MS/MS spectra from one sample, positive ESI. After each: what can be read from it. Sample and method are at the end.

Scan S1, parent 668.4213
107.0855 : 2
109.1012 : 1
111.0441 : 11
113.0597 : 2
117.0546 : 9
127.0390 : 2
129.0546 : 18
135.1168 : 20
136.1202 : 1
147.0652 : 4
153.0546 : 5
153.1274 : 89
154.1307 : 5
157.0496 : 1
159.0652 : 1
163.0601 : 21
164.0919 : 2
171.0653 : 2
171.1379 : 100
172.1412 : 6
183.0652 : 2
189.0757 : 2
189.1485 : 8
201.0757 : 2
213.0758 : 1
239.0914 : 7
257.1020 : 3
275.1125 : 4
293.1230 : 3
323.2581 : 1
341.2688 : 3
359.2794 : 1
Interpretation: Tentatively Rha-Rha-C10-C10, CCCCCCCC(CC(=O)O)OC(=O)CC(CCCCCCC)OC1OC(C)C(O)C(O)C1OC1OC(C)C(O)C(O)C1O or a related isomer (C32H58O13, [M+NH4]+). Retention 445 s.
Peaks:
111.0441 C6H7O2+
117.0546 C5H9O3+
129.0546 C6H9O3+
135.1168 C10H15+
147.0652 C6H11O4+
153.0546 C8H9O3+
153.1274 C10H17O+
163.0601 C6H11O5+
171.1379 C10H19O2+
189.1485 C10H21O3+
239.0914 C12H15O5+
275.1125 C12H19O7+
Structure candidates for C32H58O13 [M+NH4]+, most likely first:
0.35 Rha-Rha-C10-C10, CCCCCCCC(CC(=O)O)OC(=O)CC(CCCCCCC)OC1OC(C)C(O)C(O)C1OC1OC(C)C(O)C(O)C1O
0.09 CCCCCCCC(CC(=O)O)OC(=O)CC(CCCCCCC)OC1OC(C)C(O)C(OC2OC(C)C(O)C(O)C2O)C1O
0.56 something else

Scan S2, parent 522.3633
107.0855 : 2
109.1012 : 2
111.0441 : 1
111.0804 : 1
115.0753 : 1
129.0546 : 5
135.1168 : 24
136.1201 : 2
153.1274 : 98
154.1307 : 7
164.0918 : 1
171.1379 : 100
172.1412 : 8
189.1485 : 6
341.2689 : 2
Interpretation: Likely Rha-C10-C10, CCCCCCCC(CC(=O)O)OC(=O)CC(CCCCCCC)OC1OC(C)C(O)C(O)C1O or a close isomer (C26H48O9, [M+NH4]+). Retention 461 s.
Peaks:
129.0546 C6H9O3+
135.1168 C10H15+
153.1274 C10H17O+
171.1379 C10H19O2+
189.1485 C10H21O3+
Structure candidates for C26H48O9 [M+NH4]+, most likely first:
0.75 Rha-C10-C10, CCCCCCCC(CC(=O)O)OC(=O)CC(CCCCCCC)OC1OC(C)C(O)C(O)C1O
0.25 something else

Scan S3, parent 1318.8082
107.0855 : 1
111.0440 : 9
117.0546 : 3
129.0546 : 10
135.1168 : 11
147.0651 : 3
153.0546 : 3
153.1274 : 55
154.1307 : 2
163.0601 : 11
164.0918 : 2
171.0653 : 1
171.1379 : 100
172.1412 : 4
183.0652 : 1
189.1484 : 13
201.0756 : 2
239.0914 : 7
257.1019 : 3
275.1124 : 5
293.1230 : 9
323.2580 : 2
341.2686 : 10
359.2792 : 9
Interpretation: Tentative composition C64H120NO26+. Retention 446 s.
Peaks:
111.0440 C6H7O2+
129.0546 C6H9O3+
135.1168 C10H15+
153.1274 C10H17O+
163.0601 C6H11O5+
171.1379 C10H19O2+
189.1484 C10H21O3+
239.0914 C12H15O5+
275.1124 C12H19O7+
293.1230 C12H21O8+
341.2686 C20H37O4+
359.2792 C20H39O5+

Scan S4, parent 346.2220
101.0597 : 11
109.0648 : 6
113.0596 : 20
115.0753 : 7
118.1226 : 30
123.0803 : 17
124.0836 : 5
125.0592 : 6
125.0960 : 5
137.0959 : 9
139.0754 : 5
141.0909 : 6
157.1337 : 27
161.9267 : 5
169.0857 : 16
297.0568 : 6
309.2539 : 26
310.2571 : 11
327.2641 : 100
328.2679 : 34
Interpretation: Tentative composition C17H32NO6+. The call may need more than this one scan. Much of the strong signal is not assigned to this ion. Retention 332 s.

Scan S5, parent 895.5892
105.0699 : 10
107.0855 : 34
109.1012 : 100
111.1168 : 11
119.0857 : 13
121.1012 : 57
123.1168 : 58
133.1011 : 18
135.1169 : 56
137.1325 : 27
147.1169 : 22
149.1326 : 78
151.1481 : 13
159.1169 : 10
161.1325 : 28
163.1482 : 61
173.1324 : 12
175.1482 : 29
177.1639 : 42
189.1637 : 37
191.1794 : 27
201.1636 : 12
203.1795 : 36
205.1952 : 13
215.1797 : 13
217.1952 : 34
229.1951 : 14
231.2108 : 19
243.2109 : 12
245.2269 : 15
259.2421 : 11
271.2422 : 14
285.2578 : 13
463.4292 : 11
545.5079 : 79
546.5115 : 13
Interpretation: Fragments with one fitting formula: 173.1324 C13H17+, 163.1482 C12H19+, 161.1325 C12H17+, 159.1169 C12H15+, 151.1481 C11H19+, 149.1326 C11H17+, 147.1169 C11H15+, 137.1325 C10H17+, 135.1169 C10H15+, 133.1011 C10H13+, 123.1168 C9H15+, 121.1012 C9H13+, 119.0857 C9H11+, 111.1168 C8H15+, 109.1012 C8H13+, 107.0855 C8H11+, 105.0699 C8H9+. Retention 368 s.

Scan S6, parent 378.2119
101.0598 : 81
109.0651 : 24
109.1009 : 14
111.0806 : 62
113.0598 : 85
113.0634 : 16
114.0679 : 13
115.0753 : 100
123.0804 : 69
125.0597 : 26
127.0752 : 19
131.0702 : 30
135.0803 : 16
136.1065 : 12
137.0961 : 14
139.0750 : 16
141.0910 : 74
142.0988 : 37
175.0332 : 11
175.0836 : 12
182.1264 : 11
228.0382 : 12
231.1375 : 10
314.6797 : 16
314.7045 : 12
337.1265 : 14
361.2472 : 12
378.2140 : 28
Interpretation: Tentative composition C17H32NO8+. Retention 385 s.
Peaks:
101.0598 C5H9O2+
109.0651 C7H9O+
109.1009 C8H13+
111.0806 C7H11O+
113.0598 C6H9O2+
115.0753 C6H11O2+
123.0804 C8H11O+
125.0597 C7H9O2+
127.0752 C7H11O2+
131.0702 C6H11O3+
135.0803 C9H11O+
137.0961 C9H13O+
139.0750 C8H11O2+
141.0910 C8H13O2+
231.1375 C15H19O2+
378.2140 C17H32NO8+ (precursor)

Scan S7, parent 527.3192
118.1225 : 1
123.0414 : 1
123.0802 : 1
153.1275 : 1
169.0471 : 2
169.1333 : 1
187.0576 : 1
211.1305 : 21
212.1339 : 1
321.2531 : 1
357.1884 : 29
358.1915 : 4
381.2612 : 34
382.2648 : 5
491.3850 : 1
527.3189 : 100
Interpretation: Likely Rha-C10-C10, CCCCCCCC(CC(=O)O)OC(=O)CC(CCCCCCC)OC1OC(C)C(O)C(O)C1O or a close isomer (C26H48O9, [M+Na]+). Class: Fatty Acyls. Retention 462 s.
Peaks:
169.0471 C6H10NaO4+
187.0576 C6H12NaO5+
211.1305 C10H20NaO3+
357.1884 C16H30NaO7+
381.2612 C20H38NaO5+
527.3189 C26H48NaO9+ (precursor)
Structure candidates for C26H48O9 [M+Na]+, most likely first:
0.81 Rha-C10-C10, CCCCCCCC(CC(=O)O)OC(=O)CC(CCCCCCC)OC1OC(C)C(O)C(O)C1O
0.19 something else

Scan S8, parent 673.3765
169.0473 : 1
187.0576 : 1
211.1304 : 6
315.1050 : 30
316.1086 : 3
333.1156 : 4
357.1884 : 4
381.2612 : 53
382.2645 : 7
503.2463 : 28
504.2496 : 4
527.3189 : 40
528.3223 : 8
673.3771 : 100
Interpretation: Tentatively Rha-Rha-C10-C10, CCCCCCCC(CC(=O)O)OC(=O)CC(CCCCCCC)OC1OC(C)C(O)C(O)C1OC1OC(C)C(O)C(O)C1O or a related isomer (C32H58O13, [M+Na]+). Retention 444 s.
Peaks:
211.1304 C10H20NaO3+
315.1050 C12H20NaO8+
333.1156 C12H22NaO9+
357.1884 C16H30NaO7+
381.2612 C20H38NaO5+
503.2463 C22H40NaO11+
527.3189 C26H48NaO9+
673.3771 C32H58NaO13+ (precursor)
Structure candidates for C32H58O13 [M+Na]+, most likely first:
0.67 Rha-Rha-C10-C10, CCCCCCCC(CC(=O)O)OC(=O)CC(CCCCCCC)OC1OC(C)C(O)C(O)C1OC1OC(C)C(O)C(O)C1O
0.06 CCCCCCCC(CC(=O)O)OC(=O)CC(CCCCCCC)OC1OC(C)C(O)C(OC2OC(C)C(O)C(O)C2O)C1O
0.05 CCCCCCCC(CC(=O)O)OC(=O)CC(CCCCCCC)OC1(OC2OC(C)C(O)C(O)C2O)COC(C)C(O)C1O
0.04 CCCCCC(C)C(CC(=O)O)OC(=O)CC(OC1OC(C)C(O)C(O)C1OC1OC(C)C(O)C(O)C1O)C(C)CCCCC
0.18 something else

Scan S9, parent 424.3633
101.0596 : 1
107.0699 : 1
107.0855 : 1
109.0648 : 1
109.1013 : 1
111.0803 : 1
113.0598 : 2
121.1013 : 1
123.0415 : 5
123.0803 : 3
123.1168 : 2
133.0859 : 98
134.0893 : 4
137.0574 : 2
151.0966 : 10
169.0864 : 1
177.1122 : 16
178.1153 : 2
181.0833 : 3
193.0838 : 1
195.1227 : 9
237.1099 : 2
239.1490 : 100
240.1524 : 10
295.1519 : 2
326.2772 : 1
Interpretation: Likely Laureth-5, CCCCCCCCCCCCOCCOCCOCCOCCOCCO or a close isomer (C22H46O6, [M+NH4]+). Retention 469 s.
Peaks:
151.0966 C6H15O4+
195.1227 C8H19O5+
239.1490 C10H23O6+
Structure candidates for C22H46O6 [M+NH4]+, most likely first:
0.44 Laureth-5, CCCCCCCCCCCCOCCOCCOCCOCCOCCO
0.17 CCCCCCCCCCC(C)OCCOCCOCCOCCOCCO
0.04 CCCCCCCCCC(CC)OCCOCCOCCOCCOCCO
0.03 CCCCCCCC(CCCC)OCCOCCOCCOCCOCCO
0.32 something else

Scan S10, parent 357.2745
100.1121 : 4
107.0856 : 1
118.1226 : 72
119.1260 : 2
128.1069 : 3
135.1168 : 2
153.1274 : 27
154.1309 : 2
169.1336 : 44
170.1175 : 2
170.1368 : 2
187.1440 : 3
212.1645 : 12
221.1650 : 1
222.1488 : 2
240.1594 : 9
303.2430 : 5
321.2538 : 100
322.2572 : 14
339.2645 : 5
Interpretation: [M+H]+ of C19H36N2O4; best candidate, uncertain: CCCCCCCC=CC(=O)NC(CO)C(=O)NC(CO)CC(C)C. Retention 380 s.
Peaks:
118.1226 C6H16NO+
153.1274 C10H17O+
169.1336 C9H17N2O+
212.1645 C12H22NO2+
240.1594 C13H22NO3+
303.2430 C19H31N2O+ (3 H2O lost)
321.2538 C19H33N2O2+ (2 H2O lost)
339.2645 C19H35N2O3+ (H2O lost)
Structure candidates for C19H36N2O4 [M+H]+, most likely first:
0.63 CCCCCCCC=CC(=O)NC(CO)C(=O)NC(CO)CC(C)C
0.37 something else

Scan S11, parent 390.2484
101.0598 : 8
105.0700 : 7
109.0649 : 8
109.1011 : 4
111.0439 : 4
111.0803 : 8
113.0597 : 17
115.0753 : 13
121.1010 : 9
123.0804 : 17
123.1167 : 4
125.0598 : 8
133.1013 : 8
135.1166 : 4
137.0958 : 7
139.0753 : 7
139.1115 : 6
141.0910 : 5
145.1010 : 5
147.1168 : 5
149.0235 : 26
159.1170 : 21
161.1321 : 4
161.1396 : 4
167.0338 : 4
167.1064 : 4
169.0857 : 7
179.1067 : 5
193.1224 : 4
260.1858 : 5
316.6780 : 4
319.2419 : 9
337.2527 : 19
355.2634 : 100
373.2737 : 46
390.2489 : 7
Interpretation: Tentative composition C19H36NO7+. A better scan would help confirm this. Much of the strong signal is not assigned to this ion. Retention 367 s.

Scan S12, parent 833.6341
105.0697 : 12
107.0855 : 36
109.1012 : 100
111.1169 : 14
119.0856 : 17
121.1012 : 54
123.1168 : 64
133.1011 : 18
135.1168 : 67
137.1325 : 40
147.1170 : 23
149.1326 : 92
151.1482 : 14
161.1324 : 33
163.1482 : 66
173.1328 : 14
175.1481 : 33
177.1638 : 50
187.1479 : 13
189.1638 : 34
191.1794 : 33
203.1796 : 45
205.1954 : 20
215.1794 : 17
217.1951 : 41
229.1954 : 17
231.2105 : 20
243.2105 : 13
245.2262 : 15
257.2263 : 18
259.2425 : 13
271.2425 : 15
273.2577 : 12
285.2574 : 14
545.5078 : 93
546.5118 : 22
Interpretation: Fragments with one fitting formula: 173.1328 C13H17+, 163.1482 C12H19+, 161.1324 C12H17+, 151.1482 C11H19+, 149.1326 C11H17+, 147.1170 C11H15+, 137.1325 C10H17+, 135.1168 C10H15+, 133.1011 C10H13+, 123.1168 C9H15+, 121.1012 C9H13+, 119.0856 C9H11+, 111.1169 C8H15+, 109.1012 C8H13+, 107.0855 C8H11+, 105.0697 C8H9+. Retention 343 s.

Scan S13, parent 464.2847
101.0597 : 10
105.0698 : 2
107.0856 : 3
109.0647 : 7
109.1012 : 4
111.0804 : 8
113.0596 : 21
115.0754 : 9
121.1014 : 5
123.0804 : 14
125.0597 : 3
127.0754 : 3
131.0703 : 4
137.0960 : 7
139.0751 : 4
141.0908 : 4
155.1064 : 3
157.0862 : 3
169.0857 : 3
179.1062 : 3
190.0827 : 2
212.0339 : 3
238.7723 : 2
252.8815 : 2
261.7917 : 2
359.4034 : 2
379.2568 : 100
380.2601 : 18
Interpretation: Ion formula C22H42NO9+; adduct and structure open. A better scan would help confirm this. Retention 373 s.
Peaks:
101.0597 C5H9O2+
109.0647 C7H9O+
111.0804 C7H11O+
113.0596 C6H9O2+
115.0754 C6H11O2+
121.1014 C9H13+
123.0804 C8H11O+
137.0960 C9H13O+
141.0908 C8H13O2+

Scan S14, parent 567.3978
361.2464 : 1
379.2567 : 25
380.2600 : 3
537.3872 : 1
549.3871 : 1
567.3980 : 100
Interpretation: Tentative composition C29H56N2NaO7+. Retention 465 s.
Peaks:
379.2567 C19H36N2NaO4+
549.3871 C29H54N2NaO6+ (H2O lost)
567.3980 C29H56N2NaO7+ (precursor)
Structure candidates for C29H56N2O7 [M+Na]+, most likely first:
0.14 CC(C)CCCCC(O)CC(=O)OC(CCCCC(C)C)CC(=O)NC(CO)C(=O)NC(CO)CC(C)C (in silico)
0.86 something else

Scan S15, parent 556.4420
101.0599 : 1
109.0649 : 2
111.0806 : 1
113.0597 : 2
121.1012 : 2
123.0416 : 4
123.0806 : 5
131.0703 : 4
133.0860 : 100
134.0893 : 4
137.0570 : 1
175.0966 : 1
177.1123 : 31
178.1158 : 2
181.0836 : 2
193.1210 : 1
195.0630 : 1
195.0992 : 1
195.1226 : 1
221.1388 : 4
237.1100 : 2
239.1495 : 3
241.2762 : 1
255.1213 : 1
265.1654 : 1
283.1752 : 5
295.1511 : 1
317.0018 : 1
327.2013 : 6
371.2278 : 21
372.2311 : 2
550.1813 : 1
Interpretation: Tentatively Octaethylene glycol monododecyl ether, CCCCCCCCCCCCOCCOCCOCCOCCOCCOCCOCCOCCO or a related isomer (C28H58O9, [M+NH4]+). Retention 467 s.
Peaks:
123.0806 C8H11O+
131.0703 C6H11O3+
133.0860 C6H13O3+
177.1123 C8H17O4+
283.1752 C12H27O7+
327.2013 C14H31O8+
371.2278 C16H35O9+
Structure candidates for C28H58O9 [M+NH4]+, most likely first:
0.67 Octaethylene glycol monododecyl ether, CCCCCCCCCCCCOCCOCCOCCOCCOCCOCCOCCOCCO
0.33 something else

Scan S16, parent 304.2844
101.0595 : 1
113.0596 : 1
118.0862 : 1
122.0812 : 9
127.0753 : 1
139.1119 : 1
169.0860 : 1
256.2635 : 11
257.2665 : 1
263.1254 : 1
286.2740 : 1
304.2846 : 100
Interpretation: Tentatively N,N-bis(2-hydroxyethyl)tridecan-1-amine oxide, CCCCCCCCCCCCC[N+]([O-])(CCO)CCO or a related isomer (C17H37NO3, [M+H]+). Retention 366 s.
Peaks:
101.0595 C5H9O2+
113.0596 C6H9O2+
118.0862 C5H12NO2+
122.0812 C4H12NO3+
127.0753 C7H11O2+
139.1119 C9H15O+
256.2635 C16H34NO+ (CH4O2 lost)
286.2740 C17H36NO2+ (H2O lost)
304.2846 C17H38NO3+ (precursor)
Structure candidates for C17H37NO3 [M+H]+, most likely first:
0.67 N,N-bis(2-hydroxyethyl)tridecan-1-amine oxide, CCCCCCCCCCCCC[N+]([O-])(CCO)CCO
0.33 something else

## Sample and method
Organism or sample type: Variovorax sp. YR752
Acquired on: Q Exactive
Preparation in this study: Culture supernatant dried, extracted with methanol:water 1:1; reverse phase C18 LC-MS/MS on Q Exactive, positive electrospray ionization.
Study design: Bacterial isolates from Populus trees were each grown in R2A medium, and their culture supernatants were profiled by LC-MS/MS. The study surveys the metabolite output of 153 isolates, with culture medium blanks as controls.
Extract: methanol-water (1:1)
Material: culture supernatant
Strain: Variovorax sp. YR752
Method: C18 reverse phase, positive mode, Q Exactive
Medium: R2A
Title: Populus trees 153 microbial isolates
